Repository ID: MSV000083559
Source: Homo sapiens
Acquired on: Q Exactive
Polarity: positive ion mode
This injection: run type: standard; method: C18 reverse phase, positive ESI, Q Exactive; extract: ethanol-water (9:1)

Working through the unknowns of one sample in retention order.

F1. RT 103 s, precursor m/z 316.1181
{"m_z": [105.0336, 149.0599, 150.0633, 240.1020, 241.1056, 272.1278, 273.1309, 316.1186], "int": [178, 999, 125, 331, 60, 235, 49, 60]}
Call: C17H18NO5+; most likely C17H17NO5 as [M+H]+. No structure assigned.
Peak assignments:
- m/z 316.1186 C17H18NO5+ precursor
- m/z 272.1278 C16H18NO3+ loss of CO2
- m/z 240.1020 C15H14NO2+ loss of C2H4O3
- m/z 149.0599 C9H9O2+ loss of C8H9NO3
- m/z 105.0336 C7H5O+

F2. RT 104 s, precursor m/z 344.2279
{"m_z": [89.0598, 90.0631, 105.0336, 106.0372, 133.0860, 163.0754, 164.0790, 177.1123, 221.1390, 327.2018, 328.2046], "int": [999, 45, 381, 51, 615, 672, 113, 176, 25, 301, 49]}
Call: [M+NH4]+ of C14H30O8, probably heptaethylene glycol, OCCOCCOCCOCCOCCOCCOCCO. Class: Organooxygen compounds.
Candidates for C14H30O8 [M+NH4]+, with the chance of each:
- heptaethylene glycol, OCCOCCOCCOCCOCCOCCOCCO 89%
- not listed 11%
Peak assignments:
- m/z 327.2018 C14H31O8+ loss of NH3
- m/z 177.1123 C8H17O4+ from *CCOCCOCCOCCO
- m/z 163.0754 C10H11O2+ loss of C4H23NO6
- m/z 133.0860 C6H13O3+ from *CCOCCOCCO
- m/z 105.0336 C7H5O+
- m/z 89.0598 C4H9O2+ from *CCOCCO

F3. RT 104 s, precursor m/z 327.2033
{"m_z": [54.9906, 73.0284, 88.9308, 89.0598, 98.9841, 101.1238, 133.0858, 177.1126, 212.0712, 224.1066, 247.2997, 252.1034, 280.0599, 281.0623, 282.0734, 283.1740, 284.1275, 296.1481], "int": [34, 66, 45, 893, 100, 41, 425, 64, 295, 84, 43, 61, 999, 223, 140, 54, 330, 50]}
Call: Ion formula C14H31O8+; adduct and structure open. Some main peaks are unassigned, so the spectrum may be mixed.

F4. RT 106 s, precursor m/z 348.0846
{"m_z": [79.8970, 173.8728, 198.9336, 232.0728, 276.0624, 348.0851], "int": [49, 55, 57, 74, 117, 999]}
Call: Tentative composition C18H15NNaO5+. Another ion of the same compound would help confirm this.
Peak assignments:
- m/z 348.0851 C18H15NNaO5+ precursor
- m/z 276.0624 C15H11NNaO3+ loss of C3H4O2
- m/z 232.0728 C14H11NNaO+ loss of C4H4O4

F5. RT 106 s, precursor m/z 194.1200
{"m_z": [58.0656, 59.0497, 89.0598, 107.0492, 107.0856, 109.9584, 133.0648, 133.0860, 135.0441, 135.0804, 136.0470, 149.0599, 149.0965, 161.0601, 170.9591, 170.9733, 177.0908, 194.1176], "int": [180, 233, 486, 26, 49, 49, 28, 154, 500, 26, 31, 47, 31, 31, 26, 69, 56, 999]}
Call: C11H16NO2+; most likely C11H15NO2 as [M+H]+. No structure assigned.
Peak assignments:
- m/z 194.1176 C11H16NO2+ precursor
- m/z 177.0908 C11H13O2+ loss of NH3
- m/z 149.0965 C10H13O+ loss of CH3NO
- m/z 149.0599 C9H9O2+ loss of C2H7N
- m/z 135.0804 C9H11O+ loss of C2H5NO
- m/z 135.0441 C8H7O2+ loss of C3H9N
- m/z 133.0648 C9H9O+ loss of C2H7NO
- m/z 107.0856 C8H11+ loss of C3H5NO2
- m/z 107.0492 C7H7O+ loss of C4H9NO
- m/z 59.0497 C3H7O+ loss of C8H9NO
- m/z 58.0656 C3H8N+ loss of C8H8O2

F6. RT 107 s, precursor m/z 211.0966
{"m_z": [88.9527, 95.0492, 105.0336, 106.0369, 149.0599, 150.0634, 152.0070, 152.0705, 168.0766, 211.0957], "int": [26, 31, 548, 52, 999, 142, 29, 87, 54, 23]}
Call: Tentatively 2-(2-Hydroxyethoxy)ethyl benzoate, O=C(OCCOCCO)c1ccccc1 or a related isomer (C11H14O4, [M+H]+).
Candidates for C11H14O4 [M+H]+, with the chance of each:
- 2-(2-Hydroxyethoxy)ethyl benzoate, O=C(OCCOCCO)c1ccccc1 44%
- not listed 56%
Peak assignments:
- m/z 211.0957 C11H15O4+ precursor
- m/z 149.0599 C9H9O2+ loss of C2H6O2
- m/z 105.0336 C7H5O+ loss of C4H10O3

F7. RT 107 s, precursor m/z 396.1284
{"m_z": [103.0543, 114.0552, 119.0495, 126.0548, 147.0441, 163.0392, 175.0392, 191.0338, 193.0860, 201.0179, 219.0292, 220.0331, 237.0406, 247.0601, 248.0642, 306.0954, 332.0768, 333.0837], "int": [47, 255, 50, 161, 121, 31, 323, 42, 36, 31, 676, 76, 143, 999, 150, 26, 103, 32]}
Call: Tentative composition C18H22NO9+. Another ion of the same compound would help confirm this.
Peak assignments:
- m/z 332.0768 C16H14NO7+ loss of C2H8O2
- m/z 247.0601 C13H11O5+ loss of C5H11NO4
- m/z 237.0406 C11H9O6+ loss of C7H13NO3
- m/z 219.0292 C11H7O5+ loss of C7H15NO4
- m/z 191.0338 C10H7O4+
- m/z 175.0392 C10H7O3+
- m/z 147.0441 C9H7O2+
- m/z 126.0548 C6H8NO2+
- m/z 119.0495 C8H7O+
- m/z 114.0552 C5H8NO2+
- m/z 103.0543 C8H7+

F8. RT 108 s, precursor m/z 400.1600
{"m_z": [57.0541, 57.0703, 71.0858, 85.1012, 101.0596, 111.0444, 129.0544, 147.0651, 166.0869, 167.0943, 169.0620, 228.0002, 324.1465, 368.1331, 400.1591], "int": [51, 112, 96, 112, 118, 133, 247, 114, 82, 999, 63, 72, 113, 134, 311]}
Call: Tentative composition C18H26NO9+.
Peak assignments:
- m/z 400.1591 C18H26NO9+ precursor
- m/z 368.1331 C17H22NO8+ loss of CH4O
- m/z 167.0943 C9H13NO2+•
- m/z 166.0869 C9H12NO2+
- m/z 147.0651 C6H11O4+
- m/z 129.0544 C6H9O3+
- m/z 111.0444 C6H7O2+
- m/z 101.0596 C5H9O2+
- m/z 85.1012 C6H13+
- m/z 71.0858 C5H11+
- m/z 57.0703 C4H9+

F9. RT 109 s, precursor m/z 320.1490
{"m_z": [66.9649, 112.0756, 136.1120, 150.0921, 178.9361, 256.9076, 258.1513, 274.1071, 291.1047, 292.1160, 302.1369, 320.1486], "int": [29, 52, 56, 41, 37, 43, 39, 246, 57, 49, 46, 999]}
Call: Tentative composition C17H22NO5+.
Peak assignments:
- m/z 320.1486 C17H22NO5+ precursor
- m/z 274.1071 C15H16NO4+ loss of C2H6O
- m/z 150.0921 C9H12NO+ loss of C8H10O4
- m/z 136.1120 C9H14N+ loss of C8H8O5
- m/z 112.0756 C6H10NO+

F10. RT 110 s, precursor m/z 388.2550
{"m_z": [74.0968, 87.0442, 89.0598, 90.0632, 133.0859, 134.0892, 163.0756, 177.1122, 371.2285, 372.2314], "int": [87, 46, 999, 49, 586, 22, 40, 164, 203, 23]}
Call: [M+NH4]+ of C16H34O9, probably Octaethylene glycol, OCCOCCOCCOCCOCCOCCOCCOCCO.
Candidates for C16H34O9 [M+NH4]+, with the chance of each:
- Octaethylene glycol, OCCOCCOCCOCCOCCOCCOCCOCCO 89%
- not listed 11%
Peak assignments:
- m/z 371.2285 C16H35O9+ loss of NH3
- m/z 177.1122 C8H17O4+ from *CCOCCOCCOCCO
- m/z 163.0756 C10H11O2+
- m/z 133.0859 C6H13O3+ from *CCOCCOCCO
- m/z 89.0598 C4H9O2+ from *CCOCCO
- m/z 87.0442 C4H7O2+

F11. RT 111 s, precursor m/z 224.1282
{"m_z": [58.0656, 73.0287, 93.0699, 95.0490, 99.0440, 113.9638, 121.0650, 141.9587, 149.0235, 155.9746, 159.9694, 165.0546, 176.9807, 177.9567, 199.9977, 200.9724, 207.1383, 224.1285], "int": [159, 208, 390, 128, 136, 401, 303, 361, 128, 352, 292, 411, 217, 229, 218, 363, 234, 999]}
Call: Ion formula C12H18NO3+; adduct and structure open. This scan alone may not settle the call. Some main peaks are unassigned, so the spectrum may be mixed.

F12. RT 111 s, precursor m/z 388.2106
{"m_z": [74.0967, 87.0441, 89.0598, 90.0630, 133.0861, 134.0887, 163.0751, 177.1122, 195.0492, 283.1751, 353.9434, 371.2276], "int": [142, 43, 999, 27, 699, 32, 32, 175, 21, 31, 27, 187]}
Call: Tentative composition C22H30NO5+.
Peak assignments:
- m/z 87.0441 C4H7O2+

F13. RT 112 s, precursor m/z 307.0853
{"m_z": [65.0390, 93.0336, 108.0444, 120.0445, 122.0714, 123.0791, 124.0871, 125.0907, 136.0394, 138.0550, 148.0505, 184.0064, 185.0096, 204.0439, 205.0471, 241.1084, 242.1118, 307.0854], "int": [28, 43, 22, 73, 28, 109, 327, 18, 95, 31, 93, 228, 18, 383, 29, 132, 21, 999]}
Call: [M+H]+ of C13H14N4O3S, probably Cc1cc(C)nc(NS(=O)(=O)c2ccc(NC=O)cc2)n1.
Candidates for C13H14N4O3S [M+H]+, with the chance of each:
- Cc1cc(C)nc(NS(=O)(=O)c2ccc(NC=O)cc2)n1 73%
- not listed 27%
Peak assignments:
- m/z 307.0854 C13H15N4O3S+ precursor
- m/z 241.1084 C13H13N4O+ loss of H2O2S
- m/z 204.0439 C6H10N3O3S+ loss of C7H5N
- m/z 184.0064 C7H6NO3S+ from *S(=O)(=O)c1ccc(NC=O)cc1
- m/z 148.0505 C7H6N3O+ loss of C6H9NO2S
- m/z 138.0550 C7H8NO2+ loss of C6H7N3OS
- m/z 136.0394 C7H6NO2+ loss of C6H9N3OS
- m/z 124.0871 C6H10N3+ from *Nc1nc(C)cc(C)n1
- m/z 123.0791 C6H9N3+•
- m/z 122.0714 C6H8N3+ from *Nc1nc(C)cc(C)n1
- m/z 120.0445 C7H6NO+ from *c1ccc(NC=O)cc1
- m/z 108.0444 C6H6NO+ loss of C7H9N3O2S
- m/z 93.0336 C6H5O+
- m/z 65.0390 C5H5+

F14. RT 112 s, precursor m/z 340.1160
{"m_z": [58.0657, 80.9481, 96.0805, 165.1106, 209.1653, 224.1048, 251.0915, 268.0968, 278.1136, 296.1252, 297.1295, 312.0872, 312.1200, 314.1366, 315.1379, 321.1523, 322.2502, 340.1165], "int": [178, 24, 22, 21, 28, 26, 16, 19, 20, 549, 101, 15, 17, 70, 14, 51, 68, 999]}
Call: Tentative composition C17H19NNaO5+. Another ion of the same compound would help confirm this.
Peak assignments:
- m/z 340.1165 C17H19NNaO5+ precursor
- m/z 296.1252 C16H19NNaO3+ loss of CO2
- m/z 224.1048 C13H15NNaO+ loss of C4H4O4
- m/z 96.0805 C6H10N+
- m/z 58.0657 C3H8N+

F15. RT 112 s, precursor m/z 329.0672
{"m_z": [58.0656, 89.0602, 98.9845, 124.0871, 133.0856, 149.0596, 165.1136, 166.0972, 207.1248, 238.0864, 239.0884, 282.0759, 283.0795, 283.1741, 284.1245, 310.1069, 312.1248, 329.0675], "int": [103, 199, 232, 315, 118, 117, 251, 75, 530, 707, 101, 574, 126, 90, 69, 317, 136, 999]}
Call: Ion formula C13H14N4NaO3S+; adduct and structure open. Another ion of the same compound would help confirm this.
